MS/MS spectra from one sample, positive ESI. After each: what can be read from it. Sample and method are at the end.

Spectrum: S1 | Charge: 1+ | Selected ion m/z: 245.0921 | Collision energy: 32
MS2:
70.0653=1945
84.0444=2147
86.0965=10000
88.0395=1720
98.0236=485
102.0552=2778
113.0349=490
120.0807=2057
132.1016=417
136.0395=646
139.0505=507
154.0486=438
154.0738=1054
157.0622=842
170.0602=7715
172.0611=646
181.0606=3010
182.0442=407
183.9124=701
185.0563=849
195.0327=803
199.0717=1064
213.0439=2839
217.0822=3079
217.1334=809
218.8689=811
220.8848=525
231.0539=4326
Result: Precursor loses C2H5NO2 to 170.0602. Ion formula probably C13H13N2O3+. The call may need more than this one scan. The spectrum may be mixed. Retention time: 7.7 min.

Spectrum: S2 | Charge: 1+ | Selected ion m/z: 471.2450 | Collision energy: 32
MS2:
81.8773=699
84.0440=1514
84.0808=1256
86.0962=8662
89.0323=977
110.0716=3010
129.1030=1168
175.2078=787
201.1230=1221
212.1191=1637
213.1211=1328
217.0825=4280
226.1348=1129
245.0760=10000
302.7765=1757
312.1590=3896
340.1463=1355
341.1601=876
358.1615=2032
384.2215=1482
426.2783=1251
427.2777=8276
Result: Likely formula C21H36N4O9 ([M+H-H2O]+, ion C21H35N4O8+). A better scan would help confirm this. Retention time: 7.7 min.

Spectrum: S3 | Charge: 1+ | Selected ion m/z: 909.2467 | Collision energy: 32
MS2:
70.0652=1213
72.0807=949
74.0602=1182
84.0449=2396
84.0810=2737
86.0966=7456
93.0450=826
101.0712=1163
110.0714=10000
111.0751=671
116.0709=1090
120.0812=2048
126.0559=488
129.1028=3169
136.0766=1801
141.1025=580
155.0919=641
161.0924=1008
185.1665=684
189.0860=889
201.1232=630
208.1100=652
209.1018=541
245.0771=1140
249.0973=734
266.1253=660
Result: Low-mass fragments fit 129.1028 C6H13N2O+, 110.0714 C5H8N3+, 86.0966 C5H12N+, 84.0810 C5H10N+, 84.0449 C4H6NO+. Commonly read as 110.0714 (histidine immonium), 86.0966 (leucine or isoleucine immonium), 84.0810 (lysine or pipecolate immonium), though other structures fit. Retention time: 7.8 min.

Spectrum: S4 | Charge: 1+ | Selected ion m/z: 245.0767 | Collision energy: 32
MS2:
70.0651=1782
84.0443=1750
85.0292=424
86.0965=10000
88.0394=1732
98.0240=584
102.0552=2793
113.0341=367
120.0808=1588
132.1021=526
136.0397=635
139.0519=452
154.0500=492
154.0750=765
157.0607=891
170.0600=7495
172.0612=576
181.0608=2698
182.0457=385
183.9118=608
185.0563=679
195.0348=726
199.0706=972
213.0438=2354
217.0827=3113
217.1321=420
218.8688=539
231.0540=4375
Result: Precursor loses CO to 217.0827. Ion formula probably C9H13N2O6+. The call may need more than this one scan. The spectrum may be mixed. Retention time: 7.7 min.

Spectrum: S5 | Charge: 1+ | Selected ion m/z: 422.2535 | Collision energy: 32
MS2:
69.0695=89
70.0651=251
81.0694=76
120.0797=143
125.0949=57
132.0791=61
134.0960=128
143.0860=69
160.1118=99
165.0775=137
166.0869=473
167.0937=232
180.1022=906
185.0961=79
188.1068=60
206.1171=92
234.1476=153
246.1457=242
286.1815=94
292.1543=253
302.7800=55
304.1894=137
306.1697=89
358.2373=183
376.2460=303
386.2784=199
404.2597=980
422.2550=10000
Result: Precursor loses CH2O2 + H2O to 358.2373. Ion formula probably C23H36NO6+. Retention time: 7.8 min.

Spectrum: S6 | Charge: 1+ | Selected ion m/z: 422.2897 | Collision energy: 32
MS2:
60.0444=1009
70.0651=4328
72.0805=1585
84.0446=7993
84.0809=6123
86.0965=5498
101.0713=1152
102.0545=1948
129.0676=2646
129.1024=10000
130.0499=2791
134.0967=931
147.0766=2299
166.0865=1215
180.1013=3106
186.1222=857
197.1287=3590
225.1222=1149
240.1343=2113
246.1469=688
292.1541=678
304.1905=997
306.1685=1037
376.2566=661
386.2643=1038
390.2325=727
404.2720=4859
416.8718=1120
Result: Ion formula probably C24H40NO5+. A better scan would help confirm this. The spectrum may be mixed. Retention time: 7.8 min.

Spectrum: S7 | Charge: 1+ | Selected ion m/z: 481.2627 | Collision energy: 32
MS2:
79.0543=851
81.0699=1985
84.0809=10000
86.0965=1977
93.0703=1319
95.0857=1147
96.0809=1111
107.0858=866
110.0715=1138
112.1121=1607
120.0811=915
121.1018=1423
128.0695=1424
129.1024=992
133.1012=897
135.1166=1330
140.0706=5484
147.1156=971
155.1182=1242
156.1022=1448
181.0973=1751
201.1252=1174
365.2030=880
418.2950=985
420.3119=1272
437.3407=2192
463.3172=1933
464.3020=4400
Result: Low-mass fragments fit 140.0706 C7H10NO2+, 112.1121 C7H14N+, 86.0965 C5H12N+, 84.0809 C5H10N+, 81.0699 C6H9+. Commonly read as 86.0965 (leucine or isoleucine immonium), 84.0809 (lysine or pipecolate immonium), though other structures fit. The spectrum may be mixed. Retention time: 7.8 min.

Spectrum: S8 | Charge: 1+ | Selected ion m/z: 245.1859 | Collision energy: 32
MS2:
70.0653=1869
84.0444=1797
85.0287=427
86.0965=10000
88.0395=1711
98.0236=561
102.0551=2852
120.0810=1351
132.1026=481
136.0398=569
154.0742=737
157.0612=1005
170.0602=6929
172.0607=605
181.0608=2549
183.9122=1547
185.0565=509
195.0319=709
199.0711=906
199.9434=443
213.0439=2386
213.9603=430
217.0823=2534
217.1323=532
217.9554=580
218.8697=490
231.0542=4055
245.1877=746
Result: Ion formula C12H25N2O3+; adduct and structure open. A better scan would help confirm this. The spectrum may be mixed. Retention time: 7.7 min.

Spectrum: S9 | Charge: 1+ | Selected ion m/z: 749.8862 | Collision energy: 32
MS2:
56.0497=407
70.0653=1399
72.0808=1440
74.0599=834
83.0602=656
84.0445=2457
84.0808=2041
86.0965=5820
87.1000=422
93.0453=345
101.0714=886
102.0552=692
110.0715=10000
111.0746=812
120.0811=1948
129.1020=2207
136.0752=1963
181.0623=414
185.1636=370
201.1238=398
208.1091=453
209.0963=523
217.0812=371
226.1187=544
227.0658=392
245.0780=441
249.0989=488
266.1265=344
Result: Low-mass fragments fit 129.1020 C6H13N2O+, 110.0715 C5H8N3+, 86.0965 C5H12N+, 84.0808 C5H10N+, 84.0445 C4H6NO+. Commonly read as 110.0715 (histidine immonium), 86.0965 (leucine or isoleucine immonium), 84.0808 (lysine or pipecolate immonium), though other structures fit. The spectrum may be mixed. Retention time: 7.8 min.

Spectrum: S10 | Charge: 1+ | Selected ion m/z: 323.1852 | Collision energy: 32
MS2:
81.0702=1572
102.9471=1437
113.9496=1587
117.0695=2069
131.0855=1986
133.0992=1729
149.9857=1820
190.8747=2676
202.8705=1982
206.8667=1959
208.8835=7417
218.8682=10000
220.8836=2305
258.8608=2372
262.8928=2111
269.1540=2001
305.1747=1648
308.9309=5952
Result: Precursor loses H2O to 305.1747, 3 H2O to 269.1540. Ion formula probably C18H27O5+. Some main peaks are unassigned, so the spectrum may be mixed. Retention time: 7.7 min.

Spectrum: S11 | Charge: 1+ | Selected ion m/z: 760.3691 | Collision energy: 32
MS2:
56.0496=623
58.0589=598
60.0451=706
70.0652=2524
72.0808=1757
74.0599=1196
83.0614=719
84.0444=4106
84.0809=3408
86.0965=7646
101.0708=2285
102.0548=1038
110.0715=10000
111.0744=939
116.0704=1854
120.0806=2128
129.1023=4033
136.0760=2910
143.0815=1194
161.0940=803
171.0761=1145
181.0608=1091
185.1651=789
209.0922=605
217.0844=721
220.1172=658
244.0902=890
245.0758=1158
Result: Low-mass fragments fit 129.1023 C6H13N2O+, 110.0715 C5H8N3+, 86.0965 C5H12N+, 84.0809 C5H10N+, 84.0444 C4H6NO+. Commonly read as 110.0715 (histidine immonium), 86.0965 (leucine or isoleucine immonium), 84.0809 (lysine or pipecolate immonium), though other structures fit. The spectrum may be mixed. Retention time: 7.7 min.

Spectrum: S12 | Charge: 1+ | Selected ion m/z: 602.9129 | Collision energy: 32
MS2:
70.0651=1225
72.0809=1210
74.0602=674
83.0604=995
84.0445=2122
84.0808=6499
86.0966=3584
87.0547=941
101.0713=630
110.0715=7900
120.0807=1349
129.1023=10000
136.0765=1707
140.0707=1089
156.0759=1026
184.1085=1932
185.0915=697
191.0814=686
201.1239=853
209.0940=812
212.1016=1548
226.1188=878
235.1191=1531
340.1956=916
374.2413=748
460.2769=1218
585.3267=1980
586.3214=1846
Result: Low-mass fragments fit 129.1023 C6H13N2O+, 110.0715 C5H8N3+, 86.0966 C5H12N+, 84.0808 C5H10N+, 84.0445 C4H6NO+. Commonly read as 110.0715 (histidine immonium), 86.0966 (leucine or isoleucine immonium), 84.0808 (lysine or pipecolate immonium), though other structures fit. The spectrum may be mixed. Retention time: 7.8 min.

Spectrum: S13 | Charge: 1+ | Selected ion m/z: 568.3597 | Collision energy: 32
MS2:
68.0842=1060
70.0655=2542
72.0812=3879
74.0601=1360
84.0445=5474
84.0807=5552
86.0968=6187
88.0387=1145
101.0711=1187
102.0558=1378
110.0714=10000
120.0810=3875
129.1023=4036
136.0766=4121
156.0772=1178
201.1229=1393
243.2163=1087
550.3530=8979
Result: Low-mass fragments fit 129.1023 C6H13N2O+, 110.0714 C5H8N3+, 86.0968 C5H12N+, 84.0807 C5H10N+, 84.0445 C4H6NO+. Commonly read as 110.0714 (histidine immonium), 86.0968 (leucine or isoleucine immonium), 84.0807 (lysine or pipecolate immonium), though other structures fit. Retention time: 7.7 min.

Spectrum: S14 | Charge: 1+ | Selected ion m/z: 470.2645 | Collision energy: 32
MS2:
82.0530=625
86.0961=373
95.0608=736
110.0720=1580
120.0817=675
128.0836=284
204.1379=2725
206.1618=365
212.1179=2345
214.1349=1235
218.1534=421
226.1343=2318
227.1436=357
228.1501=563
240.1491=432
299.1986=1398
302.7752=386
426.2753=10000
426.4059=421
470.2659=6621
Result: Precursor loses CO2 to 426.2753. Ion formula probably C26H36N3O5+. Retention time: 7.8 min.

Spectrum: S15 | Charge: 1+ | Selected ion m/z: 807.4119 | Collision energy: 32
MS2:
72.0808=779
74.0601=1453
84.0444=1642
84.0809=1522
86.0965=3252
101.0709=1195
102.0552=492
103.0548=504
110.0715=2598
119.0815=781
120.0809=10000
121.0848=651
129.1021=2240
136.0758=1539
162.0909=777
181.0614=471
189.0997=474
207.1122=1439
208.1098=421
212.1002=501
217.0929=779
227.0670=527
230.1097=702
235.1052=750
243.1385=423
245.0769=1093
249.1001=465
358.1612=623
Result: Low-mass fragments fit 129.1021 C6H13N2O+, 120.0809 C8H10N+, 110.0715 C5H8N3+, 86.0965 C5H12N+, 84.0444 C4H6NO+. Commonly read as 120.0809 (phenylalanine immonium), 110.0715 (histidine immonium), 86.0965 (leucine or isoleucine immonium), though other structures fit. Retention time: 7.8 min.

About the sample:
Instrument: Thermo Q Exactive HF-X Orbitrap
Run type: pooled QC
Sample: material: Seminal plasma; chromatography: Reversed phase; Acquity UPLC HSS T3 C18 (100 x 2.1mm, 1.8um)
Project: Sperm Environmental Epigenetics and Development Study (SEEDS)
